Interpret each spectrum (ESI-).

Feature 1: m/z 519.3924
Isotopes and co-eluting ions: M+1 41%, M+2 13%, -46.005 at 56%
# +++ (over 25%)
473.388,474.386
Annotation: Composition C28H55O8-; not identified further. A better scan would help confirm this. It comes off at 9.4 min.

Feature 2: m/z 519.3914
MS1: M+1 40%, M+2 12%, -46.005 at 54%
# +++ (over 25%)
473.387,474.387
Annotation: Best ion formula, uncertain: C28H55O8-. It comes off at 9.5 min.

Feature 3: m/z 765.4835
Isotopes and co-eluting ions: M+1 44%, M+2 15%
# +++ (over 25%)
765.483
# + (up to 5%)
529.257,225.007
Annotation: Composition C39H73O12S-; not identified further. A better scan would help confirm this. It comes off at 9.5 min.

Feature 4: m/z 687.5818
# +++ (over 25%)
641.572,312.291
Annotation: Best ion formula, uncertain: C40H79O8-. A better scan would help confirm this. The spectrum may be mixed. It comes off at 9.5 min.
Fragment ions: 641.572: C39H77O6-

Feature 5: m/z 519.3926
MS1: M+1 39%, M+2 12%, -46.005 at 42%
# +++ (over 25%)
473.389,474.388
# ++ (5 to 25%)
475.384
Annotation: Composition C28H55O8-; not identified further. A better scan would help confirm this. It comes off at 9.5 min.

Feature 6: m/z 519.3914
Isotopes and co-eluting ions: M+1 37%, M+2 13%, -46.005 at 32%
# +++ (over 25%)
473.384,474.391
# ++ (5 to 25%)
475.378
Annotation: Best ion formula, uncertain: C28H55O8-. It comes off at 9.6 min.
Fragment ions: 473.384: C27H53O6-

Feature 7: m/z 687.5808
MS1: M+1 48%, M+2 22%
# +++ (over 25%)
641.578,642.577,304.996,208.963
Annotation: Best ion formula, uncertain: C40H79O8-. A better scan would help confirm this. It comes off at 9.6 min.

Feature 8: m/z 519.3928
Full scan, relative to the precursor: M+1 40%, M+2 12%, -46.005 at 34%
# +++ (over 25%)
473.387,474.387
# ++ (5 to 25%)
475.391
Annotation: Best ion formula, uncertain: C28H55O8-. It comes off at 9.6 min.

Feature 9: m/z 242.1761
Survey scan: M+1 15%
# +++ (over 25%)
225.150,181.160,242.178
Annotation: Ion C13H24NO3-, likely [M-H]- of C13H25NO3; structure open. It comes off at 9.6 min.
Fragment ions: 181.160: C12H21O-; 225.150: C13H21O3-; 242.178: C13H24NO3- (precursor)
Possible structures for C13H25NO3 [M-H]- (probability): 0.17 13-amino-13-oxotridecanoic acid, NC(=O)CCCCCCCCCCCC(=O)O (in silico); 0.83 none of these

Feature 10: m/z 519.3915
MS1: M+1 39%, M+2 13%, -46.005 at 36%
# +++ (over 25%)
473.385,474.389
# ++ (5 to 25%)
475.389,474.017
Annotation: Composition C28H55O8-; not identified further. A better scan would help confirm this. It comes off at 9.6 min.
Fragment ions: 473.385: C27H53O6-

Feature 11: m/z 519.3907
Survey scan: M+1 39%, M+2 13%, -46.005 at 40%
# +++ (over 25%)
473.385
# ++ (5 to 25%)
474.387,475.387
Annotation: Best ion formula, uncertain: C28H55O8-. It comes off at 9.7 min.
Fragment ions: 473.385: C27H53O6-

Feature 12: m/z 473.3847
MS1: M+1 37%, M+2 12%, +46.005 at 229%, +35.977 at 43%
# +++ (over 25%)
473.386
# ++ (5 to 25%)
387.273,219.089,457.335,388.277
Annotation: Best ion formula, uncertain: C27H53O6-. Another ion of the same compound would help confirm this. It comes off at 9.7 min.

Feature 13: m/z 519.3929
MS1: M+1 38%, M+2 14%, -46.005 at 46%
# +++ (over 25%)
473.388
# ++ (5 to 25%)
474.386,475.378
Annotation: Composition C28H55O8-; not identified further. A better scan would help confirm this. It comes off at 9.7 min.

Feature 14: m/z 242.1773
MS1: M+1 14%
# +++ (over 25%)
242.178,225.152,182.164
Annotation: Composition C13H24NO3-; not identified further. A better scan would help confirm this. It comes off at 9.7 min.

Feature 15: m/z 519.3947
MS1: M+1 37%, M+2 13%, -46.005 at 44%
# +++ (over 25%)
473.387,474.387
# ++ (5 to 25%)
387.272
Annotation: Best ion formula, uncertain: C34H51N2O2-. A better scan would help confirm this. It comes off at 9.7 min.

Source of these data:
Sample origin: Asparagopsis taxiformis
Instrument: Bruker timsTOF
Study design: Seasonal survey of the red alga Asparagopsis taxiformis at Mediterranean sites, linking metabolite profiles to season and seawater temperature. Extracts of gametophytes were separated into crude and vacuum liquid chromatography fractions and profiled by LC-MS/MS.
Run details: sampling year: 2023; time: Spring; material: gametophyte thalli; month: 4
Study: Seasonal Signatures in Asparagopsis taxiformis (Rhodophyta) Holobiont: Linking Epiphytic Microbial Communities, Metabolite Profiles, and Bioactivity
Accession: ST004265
